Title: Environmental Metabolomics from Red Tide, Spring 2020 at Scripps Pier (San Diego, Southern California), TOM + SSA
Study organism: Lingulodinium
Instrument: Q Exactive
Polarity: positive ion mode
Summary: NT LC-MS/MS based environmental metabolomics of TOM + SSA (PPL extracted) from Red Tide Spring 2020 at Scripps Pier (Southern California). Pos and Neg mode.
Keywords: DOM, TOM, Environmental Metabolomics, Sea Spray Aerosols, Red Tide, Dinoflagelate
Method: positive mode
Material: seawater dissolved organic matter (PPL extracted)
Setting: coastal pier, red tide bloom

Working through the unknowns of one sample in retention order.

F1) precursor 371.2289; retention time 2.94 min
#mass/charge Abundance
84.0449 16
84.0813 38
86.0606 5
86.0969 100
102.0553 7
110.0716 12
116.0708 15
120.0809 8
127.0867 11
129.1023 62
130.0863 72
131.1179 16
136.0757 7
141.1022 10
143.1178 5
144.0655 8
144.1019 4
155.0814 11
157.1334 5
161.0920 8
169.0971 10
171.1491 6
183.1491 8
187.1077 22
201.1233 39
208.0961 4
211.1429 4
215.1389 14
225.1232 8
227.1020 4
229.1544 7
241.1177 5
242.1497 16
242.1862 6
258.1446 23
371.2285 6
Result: Ion formula probably C17H31N4O5+.
Annotated peaks: 84.0449: C4H6NO+; 84.0813: C5H10N+; 86.0606: C4H8NO+; 86.0969: C5H12N+; 102.0553: C4H8NO2+; 110.0716: C5H8N3+; 116.0708: C5H10NO2+; 127.0867: C6H11N2O+; 129.1023: C6H13N2O+; 130.0863: C6H12NO2+; 131.1179: C6H15N2O+; 136.0757: C8H10NO+; 141.1022: C7H13N2O+; 143.1178: C7H15N2O+; 144.0655: C6H10NO3+; 144.1019: C7H14NO2+; 155.0814: C7H11N2O2+; 157.1334: C8H17N2O+; 161.0920: C6H13N2O3+; 169.0971: C8H13N2O2+; 171.1491: C9H19N2O+; 183.1491: C10H19N2O+ (loss of C7H12N2O4); 187.1077: C8H15N2O3+ (loss of C9H16N2O2); 201.1233: C9H17N2O3+ (loss of C8H14N2O2); 215.1389: C10H19N2O3+ (loss of C7H12N2O2); 225.1232: C11H17N2O3+ (loss of C6H14N2O2); 227.1020: C10H15N2O4+ (loss of C7H16N2O); 229.1544: C11H21N2O3+ (loss of C6H10N2O2); 241.1177: C11H17N2O4+ (loss of C6H14N2O); 242.1497: C11H20N3O3+ (loss of C6H11NO2); 242.1862: C12H24N3O2+ (loss of C5H7NO3); 258.1446: C11H20N3O4+ (loss of C6H11NO); 371.2285: precursor

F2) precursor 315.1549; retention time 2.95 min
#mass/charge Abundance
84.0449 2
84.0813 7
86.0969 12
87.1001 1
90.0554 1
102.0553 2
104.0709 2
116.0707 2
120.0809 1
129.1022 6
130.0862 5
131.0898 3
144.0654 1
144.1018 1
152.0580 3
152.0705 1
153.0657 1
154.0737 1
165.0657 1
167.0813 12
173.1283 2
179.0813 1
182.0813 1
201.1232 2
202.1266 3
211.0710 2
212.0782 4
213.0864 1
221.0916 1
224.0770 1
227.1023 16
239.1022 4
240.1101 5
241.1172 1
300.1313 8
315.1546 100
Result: Ion formula probably C14H23N2O6+.
Annotated peaks: 84.0449: C4H6NO+; 84.0813: C5H10N+; 86.0969: C5H12N+; 90.0554: C3H8NO2+; 102.0553: C4H8NO2+; 104.0709: C4H10NO2+; 116.0707: C5H10NO2+ (loss of C9H13NO4); 129.1022: C6H13N2O+ (loss of C8H10O5); 130.0862: C6H12NO2+ (loss of C8H11NO4); 144.0654: C6H10NO3+ (loss of C8H13NO3); 144.1018: C7H14NO2+ (loss of C7H9NO4); 152.0580: C7H8N2O2+•; 152.0705: C8H10NO2+ (loss of C6H13NO4); 153.0657: C7H9N2O2+ (loss of C7H14O4); 165.0657: C8H9N2O2+ (loss of C6H14O4); 167.0813: C8H11N2O2+ (loss of C6H12O4); 173.1283: C8H17N2O2+ (loss of C6H6O4); 179.0813: C9H11N2O2+ (loss of C5H12O4); 182.0813: C9H12NO3+ (loss of C5H11NO3); 201.1232: C9H17N2O3+ (loss of C5H6O3); 211.0710: C9H11N2O4+ (loss of C5H12O2); 213.0864: C9H13N2O4+ (loss of C5H10O2); 221.0916: C11H13N2O3+ (loss of C3H10O3); 227.1023: C10H15N2O4+ (loss of C4H8O2); 239.1022: C11H15N2O4+ (loss of C3H8O2); 240.1101: C11H16N2O4+•; 300.1313: C13H20N2O6+•; 315.1546: precursor

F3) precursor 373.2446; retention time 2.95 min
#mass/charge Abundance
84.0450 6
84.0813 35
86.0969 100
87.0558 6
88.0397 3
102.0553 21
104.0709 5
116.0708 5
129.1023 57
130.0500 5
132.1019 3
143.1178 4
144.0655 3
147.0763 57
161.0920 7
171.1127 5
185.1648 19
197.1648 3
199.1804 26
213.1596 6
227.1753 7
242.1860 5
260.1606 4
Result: Likely formula C17H32N4O5 ([M+H]+, ion C17H33N4O5+).
Annotated peaks: 84.0450: C4H6NO+; 84.0813: C5H10N+; 86.0969: C5H12N+; 87.0558: C3H7N2O+; 102.0553: C4H8NO2+; 104.0709: C4H10NO2+; 116.0708: C5H10NO2+; 129.1023: C6H13N2O+; 130.0500: C5H8NO3+; 143.1178: C7H15N2O+; 147.0763: C5H11N2O3+; 161.0920: C6H13N2O3+; 171.1127: C8H15N2O2+; 185.1648: C10H21N2O+ (loss of C7H12N2O4); 199.1804: C11H23N2O+ (loss of C6H10N2O4); 213.1596: C11H21N2O2+ (loss of C6H12N2O3); 227.1753: C12H23N2O2+ (loss of C5H10N2O3); 242.1860: C12H24N3O2+ (loss of C5H9NO3); 260.1606: C11H22N3O4+ (loss of C6H11NO)

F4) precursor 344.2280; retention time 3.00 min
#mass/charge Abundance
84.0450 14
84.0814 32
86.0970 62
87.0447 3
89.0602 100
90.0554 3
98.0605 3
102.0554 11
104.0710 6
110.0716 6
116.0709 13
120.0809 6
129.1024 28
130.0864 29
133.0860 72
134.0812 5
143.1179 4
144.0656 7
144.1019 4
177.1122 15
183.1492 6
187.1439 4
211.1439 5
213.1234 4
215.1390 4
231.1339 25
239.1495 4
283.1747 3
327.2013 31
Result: Ion formula probably C14H34NO8+.
Annotated peaks: 89.0602: C4H9O2+; 133.0860: C6H13O3+; 177.1122: C8H17O4+ (loss of C6H17NO4); 327.2013: C14H31O8+ (loss of NH3)

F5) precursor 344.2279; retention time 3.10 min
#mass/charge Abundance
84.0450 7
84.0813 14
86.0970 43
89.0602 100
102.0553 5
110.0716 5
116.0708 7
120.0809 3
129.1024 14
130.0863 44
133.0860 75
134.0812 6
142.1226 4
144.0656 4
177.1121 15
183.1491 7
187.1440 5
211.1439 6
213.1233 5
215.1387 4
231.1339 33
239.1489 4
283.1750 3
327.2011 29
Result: Ion formula probably C14H34NO8+.
Annotated peaks: 89.0602: C4H9O2+; 133.0860: C6H13O3+; 177.1121: C8H17O4+ (loss of C6H17NO4); 327.2011: C14H31O8+ (loss of NH3)

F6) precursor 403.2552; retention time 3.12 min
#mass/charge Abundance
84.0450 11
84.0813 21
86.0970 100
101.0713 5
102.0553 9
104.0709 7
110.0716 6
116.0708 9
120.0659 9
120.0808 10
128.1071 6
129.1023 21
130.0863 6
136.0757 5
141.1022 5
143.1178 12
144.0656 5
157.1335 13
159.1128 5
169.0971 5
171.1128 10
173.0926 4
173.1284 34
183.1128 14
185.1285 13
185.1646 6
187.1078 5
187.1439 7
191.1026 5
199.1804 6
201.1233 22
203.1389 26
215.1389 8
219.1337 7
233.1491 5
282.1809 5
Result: Ion formula probably C18H35N4O6+.
Annotated peaks: 84.0450: C4H6NO+; 84.0813: C5H10N+; 86.0970: C5H12N+; 101.0713: C4H9N2O+; 102.0553: C4H8NO2+; 104.0709: C4H10NO2+; 110.0716: C5H8N3+; 116.0708: C5H10NO2+; 128.1071: C7H14NO+; 129.1023: C6H13N2O+; 130.0863: C6H12NO2+; 136.0757: C8H10NO+; 141.1022: C7H13N2O+; 143.1178: C7H15N2O+; 144.0656: C6H10NO3+; 157.1335: C8H17N2O+; 159.1128: C7H15N2O2+; 169.0971: C8H13N2O2+; 171.1128: C8H15N2O2+; 173.0926: C7H13N2O3+; 173.1284: C8H17N2O2+; 183.1128: C9H15N2O2+; 185.1285: C9H17N2O2+; 185.1646: C10H21N2O+; 187.1078: C8H15N2O3+; 187.1439: C9H19N2O2+; 191.1026: C7H15N2O4+; 199.1804: C11H23N2O+; 201.1233: C9H17N2O3+; 203.1389: C9H19N2O3+; 215.1389: C10H19N2O3+ (loss of C8H16N2O3); 219.1337: C9H19N2O4+ (loss of C9H16N2O2); 233.1491: C10H21N2O4+ (loss of C8H14N2O2); 282.1809: C14H24N3O3+ (loss of C4H11NO3)

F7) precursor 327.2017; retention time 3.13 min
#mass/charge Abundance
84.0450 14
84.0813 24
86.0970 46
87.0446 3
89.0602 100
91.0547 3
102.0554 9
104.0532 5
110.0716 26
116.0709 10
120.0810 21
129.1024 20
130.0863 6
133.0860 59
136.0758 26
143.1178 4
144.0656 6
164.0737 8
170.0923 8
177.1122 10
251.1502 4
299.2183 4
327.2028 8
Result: Fragments with one fitting formula: 170.0923 C7H12N3O2+, 144.0656 C6H10NO3+, 136.0758 C8H10NO+, 133.0860 C6H13O3+, 130.0863 C6H12NO2+, 129.1024 C6H13N2O+, 116.0709 C5H10NO2+, 110.0716 C5H8N3+, 102.0554 C4H8NO2+, 89.0602 C4H9O2+, 86.0970 C5H12N+, 84.0813 C5H10N+, 84.0450 C4H6NO+.

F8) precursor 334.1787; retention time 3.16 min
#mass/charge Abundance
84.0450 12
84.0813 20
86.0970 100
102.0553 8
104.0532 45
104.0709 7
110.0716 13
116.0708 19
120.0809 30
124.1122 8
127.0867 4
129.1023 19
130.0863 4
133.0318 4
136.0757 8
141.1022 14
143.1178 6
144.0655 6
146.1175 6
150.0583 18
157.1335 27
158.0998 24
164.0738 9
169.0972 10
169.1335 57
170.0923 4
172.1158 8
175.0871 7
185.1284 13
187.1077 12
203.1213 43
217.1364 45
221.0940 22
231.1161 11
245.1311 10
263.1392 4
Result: Likely formula C14H27N3O4S ([M+H]+, ion C14H28N3O4S+).
Candidates for C14H27N3O4S [M+H]+, with the chance of each: 0.10 Leu-Met-Ala, CSCCC(NC(=O)C(N)CC(C)C)C(=O)NC(C)C(=O)O; 0.03 Ile-Met-Ala, CCC(C)C(N)C(=O)NC(CCSC)C(=O)NC(C)C(=O)O; 0.87 something else
Annotated peaks: 84.0450: C4H6NO+; 84.0813: C5H10N+; 86.0970: C5H12N+; 102.0553: C4H8NO2+; 104.0532: C4H10NS+; 104.0709: C4H10NO2+; 110.0716: C5H8N3+; 116.0708: C5H10NO2+; 124.1122: C8H14N+; 129.1023: C6H13N2O+; 130.0863: C6H12NO2+; 136.0757: C8H10NO+ (loss of C6H18N2O3S); 141.1022: C7H13N2O+ (loss of C7H15NO3S); 143.1178: C7H15N2O+ (loss of C7H13NO3S); 144.0655: C6H10NO3+ (loss of C8H18N2OS); 146.1175: C7H16NO2+ (loss of C7H12N2O2S); 150.0583: C5H12NO2S+ (loss of C9H16N2O2); 157.1335: C8H17N2O+ (loss of C6H11NO3S); 158.0998: C8H16NS+ (loss of C6H12N2O4); 164.0738: C6H14NO2S+ (loss of C8H14N2O2); 169.0972: C8H13N2O2+ (loss of C6H15NO2S); 169.1335: C9H17N2O+ (loss of C5H11NO3S); 170.0923: C7H12N3O2+ (loss of C7H16O2S); 172.1158: C9H18NS+ (loss of C5H10N2O4); 175.0871: C10H11N2O+ (loss of C4H17NO3S); 185.1284: C9H17N2O2+ (loss of C5H11NO2S); 187.1077: C8H15N2O3+ (loss of C6H13NOS); 203.1213: C9H19N2OS+ (loss of C5H9NO3); 217.1364: C10H21N2OS+ (loss of C4H7NO3); 231.1161: C10H19N2O2S+ (loss of C4H9NO2)

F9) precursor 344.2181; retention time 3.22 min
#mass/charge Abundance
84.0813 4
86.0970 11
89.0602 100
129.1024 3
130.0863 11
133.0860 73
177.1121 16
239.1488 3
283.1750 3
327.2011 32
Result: Likely formula C16H29N3O5 ([M+H]+, ion C16H30N3O5+). A better scan would help confirm this.
Annotated peaks: 86.0970: C5H12N+; 89.0602: C4H9O2+; 130.0863: C6H12NO2+; 133.0860: C6H13O3+; 177.1121: C8H17O4+ (loss of C8H13N3O)

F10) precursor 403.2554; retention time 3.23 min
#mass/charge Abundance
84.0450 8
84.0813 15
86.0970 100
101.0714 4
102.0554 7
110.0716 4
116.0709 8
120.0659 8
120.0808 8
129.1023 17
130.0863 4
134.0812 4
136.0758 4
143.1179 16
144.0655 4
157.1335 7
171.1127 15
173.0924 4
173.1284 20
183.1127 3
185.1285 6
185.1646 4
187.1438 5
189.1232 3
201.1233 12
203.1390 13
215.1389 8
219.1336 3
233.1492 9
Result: Ion formula probably C18H35N4O6+.
Annotated peaks: 84.0450: C4H6NO+; 84.0813: C5H10N+; 86.0970: C5H12N+; 101.0714: C4H9N2O+; 102.0554: C4H8NO2+; 116.0709: C5H10NO2+; 129.1023: C6H13N2O+; 143.1179: C7H15N2O+; 157.1335: C8H17N2O+; 171.1127: C8H15N2O2+; 173.1284: C8H17N2O2+; 185.1285: C9H17N2O2+; 187.1438: C9H19N2O2+; 201.1233: C9H17N2O3+; 203.1390: C9H19N2O3+; 215.1389: C10H19N2O3+ (loss of C8H16N2O3); 233.1492: C10H21N2O4+ (loss of C8H14N2O2)

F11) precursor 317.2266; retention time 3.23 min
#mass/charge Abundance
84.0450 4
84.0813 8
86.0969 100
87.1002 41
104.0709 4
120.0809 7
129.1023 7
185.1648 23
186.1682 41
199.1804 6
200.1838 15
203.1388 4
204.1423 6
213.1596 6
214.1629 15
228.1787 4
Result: Fragments with one fitting formula: 129.1023 C6H13N2O+, 86.0969 C5H12N+, 84.0813 C5H10N+.

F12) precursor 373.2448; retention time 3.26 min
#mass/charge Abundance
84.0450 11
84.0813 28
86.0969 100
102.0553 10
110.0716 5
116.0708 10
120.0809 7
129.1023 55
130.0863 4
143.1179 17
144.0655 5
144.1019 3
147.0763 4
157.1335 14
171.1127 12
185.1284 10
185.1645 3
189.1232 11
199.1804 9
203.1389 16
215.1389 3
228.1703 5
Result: Likely formula C17H32N4O5 ([M+H]+, ion C17H33N4O5+).
Annotated peaks: 84.0450: C4H6NO+; 84.0813: C5H10N+; 86.0969: C5H12N+; 102.0553: C4H8NO2+; 110.0716: C5H8N3+; 116.0708: C5H10NO2+; 129.1023: C6H13N2O+; 143.1179: C7H15N2O+; 144.0655: C6H10NO3+; 147.0763: C5H11N2O3+; 157.1335: C8H17N2O+; 171.1127: C8H15N2O2+; 185.1284: C9H17N2O2+ (loss of C8H16N2O3); 189.1232: C8H17N2O3+ (loss of C9H16N2O2); 199.1804: C11H23N2O+ (loss of C6H10N2O4); 203.1389: C9H19N2O3+ (loss of C8H14N2O2); 228.1703: C11H22N3O2+ (loss of C6H11NO3)

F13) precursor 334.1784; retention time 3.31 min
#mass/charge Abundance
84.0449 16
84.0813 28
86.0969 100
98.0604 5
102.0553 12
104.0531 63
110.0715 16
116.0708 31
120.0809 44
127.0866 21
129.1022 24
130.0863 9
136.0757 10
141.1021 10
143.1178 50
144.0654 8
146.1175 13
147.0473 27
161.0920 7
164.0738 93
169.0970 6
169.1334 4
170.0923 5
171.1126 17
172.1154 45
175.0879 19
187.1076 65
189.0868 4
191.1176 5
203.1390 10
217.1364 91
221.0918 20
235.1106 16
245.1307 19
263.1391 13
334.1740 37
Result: Likely formula C14H27N3O4S ([M+H]+, ion C14H28N3O4S+). A better scan would help confirm this.
Annotated peaks: 84.0449: C4H6NO+; 84.0813: C5H10N+; 86.0969: C5H12N+; 98.0604: C5H8NO+; 102.0553: C4H8NO2+; 104.0531: C4H10NS+; 110.0715: C5H8N3+; 116.0708: C5H10NO2+; 127.0866: C6H11N2O+; 129.1022: C6H13N2O+; 130.0863: C6H12NO2+; 136.0757: C8H10NO+ (loss of C6H18N2O3S); 141.1021: C7H13N2O+ (loss of C7H15NO3S); 143.1178: C7H15N2O+ (loss of C7H13NO3S); 144.0654: C6H10NO3+ (loss of C8H18N2OS); 146.1175: C7H16NO2+ (loss of C7H12N2O2S); 147.0473: C6H11O2S+ (loss of C8H17N3O2); 161.0920: C6H13N2O3+ (loss of C8H15NOS); 164.0738: C6H14NO2S+ (loss of C8H14N2O2); 169.0970: C8H13N2O2+ (loss of C6H15NO2S); 169.1334: C9H17N2O+ (loss of C5H11NO3S); 170.0923: C7H12N3O2+ (loss of C7H16O2S); 171.1126: C8H15N2O2+ (loss of C6H13NO2S); 172.1154: C9H18NS+ (loss of C5H10N2O4); 187.1076: C8H15N2O3+ (loss of C6H13NOS); 189.0868: C7H13N2O4+ (loss of C7H15NS); 191.1176: C11H15N2O+ (loss of C3H13NO3S); 203.1390: C9H19N2O3+ (loss of C5H9NOS); 217.1364: C10H21N2OS+ (loss of C4H7NO3); 235.1106: C9H19N2O3S+ (loss of C5H9NO)

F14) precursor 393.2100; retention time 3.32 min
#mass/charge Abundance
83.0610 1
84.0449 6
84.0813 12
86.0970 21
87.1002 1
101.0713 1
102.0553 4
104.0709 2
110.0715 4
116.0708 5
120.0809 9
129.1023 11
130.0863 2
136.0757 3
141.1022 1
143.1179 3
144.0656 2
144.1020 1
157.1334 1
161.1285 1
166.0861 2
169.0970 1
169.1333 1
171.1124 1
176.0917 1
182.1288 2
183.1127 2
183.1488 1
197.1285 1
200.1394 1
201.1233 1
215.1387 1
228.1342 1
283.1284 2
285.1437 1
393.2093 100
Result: Fragments with one fitting formula: 169.0970 C8H13N2O2+, 157.1334 C8H17N2O+, 144.1020 C7H14NO2+, 144.0656 C6H10NO3+, 143.1179 C7H15N2O+, 136.0757 C8H10NO+, 130.0863 C6H12NO2+, 129.1023 C6H13N2O+, 116.0708 C5H10NO2+, 110.0715 C5H8N3+, 104.0709 C4H10NO2+, 102.0553 C4H8NO2+, 101.0713 C4H9N2O+, 86.0970 C5H12N+, 84.0813 C5H10N+, 84.0449 C4H6NO+, 83.0610 C4H7N2+.

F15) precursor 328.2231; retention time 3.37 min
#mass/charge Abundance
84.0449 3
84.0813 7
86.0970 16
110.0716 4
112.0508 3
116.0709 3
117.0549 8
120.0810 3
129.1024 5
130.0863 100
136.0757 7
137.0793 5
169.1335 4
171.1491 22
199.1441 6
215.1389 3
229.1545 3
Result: Likely formula C16H29N3O4 ([M+H]+, ion C16H30N3O4+).
Annotated peaks: 84.0813: C5H10N+; 86.0970: C5H12N+; 110.0716: C5H8N3+; 117.0549: C5H9O3+; 129.1024: C6H13N2O+ (loss of C10H17NO3); 130.0863: C6H12NO2+ (loss of C10H18N2O2); 136.0757: C8H10NO+ (loss of C8H20N2O3); 171.1491: C9H19N2O+ (loss of C7H11NO3); 199.1441: C10H19N2O2+ (loss of C6H11NO2)

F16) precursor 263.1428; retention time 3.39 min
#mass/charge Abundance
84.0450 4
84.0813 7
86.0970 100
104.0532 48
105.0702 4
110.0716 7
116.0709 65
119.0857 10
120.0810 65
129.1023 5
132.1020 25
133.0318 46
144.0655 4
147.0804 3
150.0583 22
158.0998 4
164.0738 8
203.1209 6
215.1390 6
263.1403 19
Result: Likely formula C11H22N2O3S ([M+H]+, ion C11H23N2O3S+). Likely class: Carboxylic acids and derivatives.
Annotated peaks: 84.0450: C4H6NO+ (loss of C7H17NO2S); 84.0813: C5H10N+ (loss of C6H13NO3S); 86.0970: C5H12N+ (loss of C6H11NO3S); 104.0532: C4H10NS+ (loss of C7H13NO3); 105.0702: C8H9+ (loss of C3H14N2O3S); 116.0709: C5H10NO2+ (loss of C6H13NOS); 119.0857: C9H11+ (loss of C2H12N2O3S); 129.1023: C6H13N2O+ (loss of C5H10O2S); 132.1020: C6H14NO2+ (loss of C5H9NOS); 133.0318: C5H9O2S+ (loss of C6H14N2O); 150.0583: C5H12NO2S+ (loss of C6H11NO); 164.0738: C6H14NO2S+ (loss of C5H9NO); 203.1209: C9H19N2OS+ (loss of C2H4O2); 215.1390: C10H19N2O3+ (loss of CH4S); 263.1403: precursor
